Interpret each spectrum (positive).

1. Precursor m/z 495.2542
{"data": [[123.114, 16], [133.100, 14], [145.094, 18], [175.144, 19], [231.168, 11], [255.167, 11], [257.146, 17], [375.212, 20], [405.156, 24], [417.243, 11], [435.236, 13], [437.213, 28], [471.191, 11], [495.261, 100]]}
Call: Ion formula probably C26H39O9+. A better scan would help confirm this. It comes off at 5.4 min.

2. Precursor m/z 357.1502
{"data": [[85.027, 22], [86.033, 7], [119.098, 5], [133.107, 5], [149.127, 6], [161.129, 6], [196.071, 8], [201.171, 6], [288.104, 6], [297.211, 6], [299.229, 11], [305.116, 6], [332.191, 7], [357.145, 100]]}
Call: By mass alone: 149.127 C6H17N2O2+. No formula scored well. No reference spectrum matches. It comes off at 5.4 min.

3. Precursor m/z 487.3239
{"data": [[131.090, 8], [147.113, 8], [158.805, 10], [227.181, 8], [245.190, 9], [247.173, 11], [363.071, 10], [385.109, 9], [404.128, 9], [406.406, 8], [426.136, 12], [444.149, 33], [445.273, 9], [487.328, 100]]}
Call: Neutral losses: C3H6 to 445.273. No formula scored well. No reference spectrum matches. It comes off at 5.4 min.

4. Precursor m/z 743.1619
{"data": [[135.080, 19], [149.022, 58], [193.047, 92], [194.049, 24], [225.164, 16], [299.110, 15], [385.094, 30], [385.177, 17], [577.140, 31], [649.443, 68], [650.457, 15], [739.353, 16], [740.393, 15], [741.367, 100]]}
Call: Ion formula probably C38H31O16+. A better scan would help confirm this. Much of the strong signal is not assigned to this ion. It comes off at 5.7 min.

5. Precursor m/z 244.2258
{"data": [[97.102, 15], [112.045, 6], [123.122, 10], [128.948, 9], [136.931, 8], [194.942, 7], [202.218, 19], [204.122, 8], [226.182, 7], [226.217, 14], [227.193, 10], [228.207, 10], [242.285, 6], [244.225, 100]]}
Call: Ion formula probably C14H30NO2+. It comes off at 5.4 min.

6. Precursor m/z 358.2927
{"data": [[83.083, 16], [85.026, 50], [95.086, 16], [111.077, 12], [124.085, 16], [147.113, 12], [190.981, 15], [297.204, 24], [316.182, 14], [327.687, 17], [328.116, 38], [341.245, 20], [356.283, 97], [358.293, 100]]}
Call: Ion formula probably C20H40NO4+. A better scan would help confirm this. It comes off at 5.5 min.

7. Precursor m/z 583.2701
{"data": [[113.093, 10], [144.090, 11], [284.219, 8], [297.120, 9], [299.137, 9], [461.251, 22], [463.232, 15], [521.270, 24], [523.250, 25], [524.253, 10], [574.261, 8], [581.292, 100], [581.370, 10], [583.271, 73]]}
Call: Ion formula probably C27H44NaO12+. A better scan would help confirm this. It comes off at 5.5 min.

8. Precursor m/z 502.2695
{"data": [[91.054, 12, "C7H7+"], [95.082, 26], [96.088, 12], [119.084, 12, "C9H11+"], [131.085, 20, "C10H11+"], [145.100, 18, "C11H13+"], [146.112, 12], [159.114, 31], [201.163, 100, "C15H21+"], [202.167, 17], [261.186, 10, "C17H25O2+"], [398.111, 13], [417.134, 11], [440.160, 16]]}
Call: Ion formula probably C30H36N3O4+. Confidence 0.58. It comes off at 5.7 min.
Chance of each structure for C30H35N3O4 [M+H]+: COC(=N)Cc1ncc(-c2cc3c(OCC4CCCC(c5ccc(C)cc5C)C4)cc(OC)cc3o2)[nH]1 29%; something else 71%

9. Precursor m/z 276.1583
{"data": [[93.069, 4, "C7H9+ loss of C9H13NO3"], [139.991, 4], [146.970, 5], [147.038, 3], [149.021, 15], [160.073, 7], [167.033, 4], [186.093, 4], [201.113, 4], [202.125, 4], [246.105, 4], [260.127, 29, "C15H18NO3+ loss of CH4"], [261.133, 17], [276.158, 100, "precursor"]]}
Call: Ion formula C16H22NO3+; adduct and structure open. A better scan would help confirm this. Confidence 0.93. It comes off at 5.7 min.

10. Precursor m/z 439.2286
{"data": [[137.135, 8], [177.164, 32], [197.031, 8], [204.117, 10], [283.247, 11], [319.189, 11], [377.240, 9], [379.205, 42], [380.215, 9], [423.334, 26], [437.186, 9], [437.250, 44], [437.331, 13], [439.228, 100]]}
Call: Ion formula probably C21H36NaO8+. A better scan would help confirm this. It comes off at 5.7 min.

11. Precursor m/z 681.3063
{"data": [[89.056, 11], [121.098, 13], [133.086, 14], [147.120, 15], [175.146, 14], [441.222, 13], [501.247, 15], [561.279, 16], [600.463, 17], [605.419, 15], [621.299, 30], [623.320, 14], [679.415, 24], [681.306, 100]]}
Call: Ion formula probably C32H50NaO14+. A better scan would help confirm this. It comes off at 5.7 min.

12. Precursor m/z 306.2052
{"data": [[113.058, 3], [129.088, 3], [173.081, 4], [229.147, 29], [230.148, 4], [244.168, 100, "C16H22NO+ loss of C2H6O2"], [245.149, 3], [245.177, 6], [306.205, 50, "precursor"]]}
Call: Likely formula C18H27NO3 ([M+H]+, ion C18H28NO3+). Confidence 0.79. It comes off at 5.7 min.

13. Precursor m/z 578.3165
{"data": [[95.086, 7, "C7H11+"], [107.084, 11, "C8H11+"], [133.097, 9], [145.101, 26, "C11H13+"], [159.114, 15], [173.129, 14], [175.149, 8, "C13H19+"], [201.162, 100, "C15H21+"], [202.165, 23], [261.184, 16, "C17H25O2+"], [441.255, 17], [501.271, 67, "C25H41O10+ loss of C2H7NO2"], [502.265, 28, "C24H40NO10+ loss of C3H8O2"], [578.319, 12, "precursor"]]}
Call: Ion formula probably C27H48NO12+. Confidence 0.67. It comes off at 5.7 min.

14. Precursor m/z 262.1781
{"data": [[147.078, 2], [157.100, 2, "C12H13+ loss of C4H11NO2"], [173.083, 6], [175.091, 2], [185.118, 2], [188.127, 4], [211.057, 2], [214.120, 4, "C14H16NO+ loss of C2H8O"], [229.057, 2], [229.143, 22], [230.149, 7], [244.167, 38, "C16H22NO+ loss of H2O"], [245.170, 7], [262.181, 100, "precursor"]]}
Call: Ion formula probably C16H24NO2+. A better scan would help confirm this. Confidence 0.89. It comes off at 5.6 min.

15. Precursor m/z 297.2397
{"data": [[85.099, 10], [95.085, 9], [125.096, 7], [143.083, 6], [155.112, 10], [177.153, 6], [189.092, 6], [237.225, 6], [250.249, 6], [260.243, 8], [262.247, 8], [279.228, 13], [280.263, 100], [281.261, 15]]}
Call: Ion formula C18H33O3+; adduct and structure open. A better scan would help confirm this. Much of the strong signal is not assigned to this ion. It comes off at 5.5 min.

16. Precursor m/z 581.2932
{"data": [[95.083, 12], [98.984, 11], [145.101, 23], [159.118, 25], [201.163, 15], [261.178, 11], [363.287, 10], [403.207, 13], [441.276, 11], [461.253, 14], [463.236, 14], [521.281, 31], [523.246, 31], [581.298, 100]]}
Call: By mass alone: 145.101 C11H13+. No formula scored well. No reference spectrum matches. It comes off at 5.5 min.

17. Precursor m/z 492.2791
{"data": [[119.085, 19, "C9H11+"], [133.097, 6], [175.146, 100, "C13H19+"], [176.152, 25], [257.154, 5, "C17H21O2+"], [355.201, 6], [356.215, 5], [415.176, 5], [415.232, 50, "C21H35O8+ loss of C2H7NO2"], [416.236, 14], [419.178, 6], [426.131, 6], [435.235, 7], [437.207, 7]]}
Call: Likely formula C23H38O10 ([M+NH4]+, ion C23H42NO10+). Confidence 0.80. It comes off at 5.5 min.
Chance of each structure for C23H38O10 [M+NH4]+: (4,6,7,9-tetraacetyloxy-5-propyldecan-2-yl) acetate, CCCC(C(CC(C)OC(C)=O)OC(C)=O)C(OC(C)=O)C(CC(C)OC(C)=O)OC(C)=O 9%; CCCC(CC(CC(CC(CC(C)OC(C)=O)OC(C)=O)OC(C)=O)OC(C)=O)OC(C)=O (in silico) 5%; something else 86%

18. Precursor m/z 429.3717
{"data": [[103.044, 9], [152.085, 10], [163.074, 8, "C10H11O2+"], [165.090, 100, "C10H13O2+"], [166.091, 10], [167.099, 8], [179.072, 9], [183.137, 9, "C11H19O2+"], [193.085, 11], [247.172, 9], [351.193, 9], [367.128, 11], [387.151, 19], [405.658, 9]]}
Call: Ion formula probably C29H49O2+. Confidence 0.59. It comes off at 5.5 min.

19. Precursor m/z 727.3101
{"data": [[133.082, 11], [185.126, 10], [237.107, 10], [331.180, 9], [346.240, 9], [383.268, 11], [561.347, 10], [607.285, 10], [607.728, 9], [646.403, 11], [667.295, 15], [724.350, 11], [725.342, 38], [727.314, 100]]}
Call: Ion formula probably C33H52NaO16+. A better scan would help confirm this. It comes off at 5.5 min.

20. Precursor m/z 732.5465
{"data": [[89.057, 9], [117.092, 15, "C6H13O2+"], [131.070, 35, "C6H11O3+"], [175.132, 35, "C9H19O3+"], [184.091, 9], [213.083, 9], [297.181, 13, "C20H25O2+"], [331.197, 8], [413.279, 8], [518.819, 9], [657.302, 8], [729.376, 14], [729.418, 10], [732.542, 100, "precursor"]]}
Call: Ion formula probably C36H78NO13+. A better scan would help confirm this. Confidence 0.73. It comes off at 5.6 min.

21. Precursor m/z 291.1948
{"data": [[89.062, 5], [109.094, 5], [161.090, 5], [203.103, 6], [204.108, 5], [209.148, 8], [233.148, 17], [233.182, 6], [249.182, 100, "C16H25O2+ loss of C2H2O"], [250.181, 7], [259.176, 10], [275.068, 6], [276.986, 5], [291.196, 94, "precursor"]]}
Call: Likely formula C18H26O3 ([M+H]+, ion C18H27O3+). A better scan would help confirm this. Confidence 0.76. It comes off at 5.7 min.
Chance of each structure for C18H26O3 [M+H]+: Octinoxate, CCCCC(CC)COC(=O)C=Cc1ccc(OC)cc1 30%; COc1cc(C)c(OC(C)=O)c2c1C(C)CCC2C(C)C 5%; something else 65%

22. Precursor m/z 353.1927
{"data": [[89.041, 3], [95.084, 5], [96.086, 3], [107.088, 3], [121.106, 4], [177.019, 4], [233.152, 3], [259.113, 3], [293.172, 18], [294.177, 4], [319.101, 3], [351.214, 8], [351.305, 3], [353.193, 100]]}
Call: Ion formula probably C17H30NaO6+. It comes off at 5.6 min.

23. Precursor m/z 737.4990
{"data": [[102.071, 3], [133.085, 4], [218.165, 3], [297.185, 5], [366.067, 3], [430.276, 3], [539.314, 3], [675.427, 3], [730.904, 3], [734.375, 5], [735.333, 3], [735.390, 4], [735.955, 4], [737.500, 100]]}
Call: Ion formula C36H74NaO13+; adduct and structure open. Another ion of the same compound would help confirm this. It comes off at 5.6 min.

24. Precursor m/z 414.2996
{"data": [[81.070, 12, "C6H9+"], [91.052, 14, "C7H7+"], [95.086, 17, "C7H11+"], [119.083, 48, "C9H11+"], [121.096, 15], [159.113, 11], [160.120, 11], [175.146, 100, "C13H19+"], [176.150, 10], [339.261, 14], [371.154, 12], [397.313, 16], [412.304, 24], [414.298, 33, "precursor"]]}
Call: Ion formula probably C26H40NO3+. Confidence 0.82. It comes off at 5.5 min.
Chance of each structure for C26H41NO4 [M+H-H2O]+: CC(CCC(=O)NCC(=O)O)C1CCC2C3CC=C4CC(O)CCC4(C)C3CCC12C 10%; something else 90%

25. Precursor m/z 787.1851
{"data": [[193.049, 100, "C10H9O4+"], [237.074, 30, "C12H13O5+"], [238.075, 11], [291.205, 13], [359.078, 12, "C11H19O13+"], [385.090, 32, "C20H17O8+"], [429.118, 12], [577.128, 18], [621.153, 11], [688.529, 11], [693.474, 61], [694.483, 16], [769.173, 10, "C40H33O16+ loss of H2O"], [770.164, 10]]}
Call: Ion formula probably C40H35O17+. Confidence 0.57. It comes off at 5.7 min.
Chance of each structure for C40H34O17 [M+H]+: O=C(O)c1ccc(C(=O)OCCOC(=O)c2ccc(C(=O)OCCOC(=O)c3ccc(C(=O)OCCOC(=O)c4ccc(C(=O)OCCO)cc4)cc3)cc2)cc1 30%; something else 70%

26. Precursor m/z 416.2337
{"data": [[95.085, 6, "C7H11+"], [103.050, 7, "C3H7N2O2+"], [119.084, 16, "C9H11+"], [120.085, 5], [131.083, 6], [133.100, 14, "C10H13+"], [145.102, 6, "C11H13+"], [148.119, 4], [149.056, 7], [175.118, 9], [175.146, 100, "C13H19+"], [176.149, 21], [295.201, 6], [412.197, 9]]}
Call: Ion formula probably C23H34N3O2S+. A better scan would help confirm this. Confidence 0.80. It comes off at 5.5 min.
Chance of each structure for C23H33N3O2S [M+H]+: Cc1cc(C(C)(C)C)cc(C)c1CN1CCN(c2ccc(S(N)(=O)=O)cc2)CC1 10%; something else 90%

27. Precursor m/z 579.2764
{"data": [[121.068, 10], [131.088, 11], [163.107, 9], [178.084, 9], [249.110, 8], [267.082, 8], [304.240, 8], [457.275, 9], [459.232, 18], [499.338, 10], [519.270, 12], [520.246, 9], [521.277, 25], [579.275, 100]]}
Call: Ion formula probably C28H44NaO11+. A better scan would help confirm this. It comes off at 5.4 min.

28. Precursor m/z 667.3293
{"data": [[133.083, 16], [155.101, 20], [159.113, 25], [227.176, 15], [287.201, 22, "C19H27O2+"], [487.270, 19, "C21H43O12+ loss of C11H9NaO"], [548.292, 16], [549.267, 43], [550.272, 16], [607.306, 41, "C30H48NaO11+ loss of C2H4O2"], [608.319, 15], [609.291, 24], [664.345, 15], [667.333, 100, "precursor"]]}
Call: Ion formula probably C32H52NaO13+. A better scan would help confirm this. Confidence 0.81. It comes off at 5.7 min.

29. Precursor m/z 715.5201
{"data": [[117.090, 100, "C6H13O2+"], [118.093, 8], [119.079, 6], [132.101, 7], [175.132, 44, "C9H19O3+"], [222.973, 8], [233.173, 12, "C12H25O4+"], [234.172, 6], [291.212, 10], [349.255, 13, "C18H37O6+"], [371.158, 42], [372.164, 20], [713.358, 11], [715.526, 20]]}
Call: Likely PPG (12), CC(O)COC(C)COC(C)COC(C)COC(C)COC(C)COC(C)COC(C)COC(C)COC(C)COC(C)COC(C)CO (C36H74O13, [M+H]+). Confidence 0.83. It comes off at 5.6 min.
Chance of each structure for C36H74O13 [M+H]+: PPG (12), CC(O)COC(C)COC(C)COC(C)COC(C)COC(C)COC(C)COC(C)COC(C)COC(C)COC(C)COC(C)CO 83%; something else 17%

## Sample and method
Organism or sample type: Homo sapiens
Mass spectrometer: maXis impact HD
Preparation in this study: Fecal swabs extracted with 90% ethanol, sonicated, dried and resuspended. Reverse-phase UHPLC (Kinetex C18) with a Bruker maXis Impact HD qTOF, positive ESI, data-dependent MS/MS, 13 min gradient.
Material: stool (fecal swab)
Extract: 90% ethanol-water
Method: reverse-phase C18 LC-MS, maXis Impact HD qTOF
Dataset: American Gut Phase 1 - Metabolomics
Tags: human, stool, fecal, metabolome
